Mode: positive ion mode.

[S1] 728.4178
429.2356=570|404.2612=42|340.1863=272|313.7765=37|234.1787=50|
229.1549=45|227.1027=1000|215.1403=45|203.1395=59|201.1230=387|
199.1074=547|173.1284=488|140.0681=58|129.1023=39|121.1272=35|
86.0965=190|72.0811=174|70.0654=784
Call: [M+H]+ of C33H57N7O11; a weak lead is CC(C)CC(NC(=O)C(C)NC(=O)C(N)CO)C(=O)NC(CCC(=O)O)C(=O)N1CCCC1C(=O)NC(CC(C)C)C(=O)NC(C(=O)O)C(C)C or something close to it. Class: Carboxylic acids and derivatives. Observed at 3.0 min.
Fragment ions: 70.0654 C4H8N+; 72.0811 C4H10N+; 86.0965 C5H12N+; 173.1284 C8H17N2O2+; 199.1074 C9H15N2O3+; 201.1230 C9H17N2O3+; 203.1395 C9H19N2O3+; 227.1027 C10H15N2O4+; 229.1549 C11H21N2O3+; 340.1863 C16H26N3O5+; 404.2612 C16H34N7O5+

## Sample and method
Species: Mus musculus
Acquired on: Q Exactive
Preparation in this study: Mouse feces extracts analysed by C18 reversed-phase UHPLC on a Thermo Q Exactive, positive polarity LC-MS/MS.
Medium: high-fat diet
Material: feces
Project: SEED - Fpr1
Keywords: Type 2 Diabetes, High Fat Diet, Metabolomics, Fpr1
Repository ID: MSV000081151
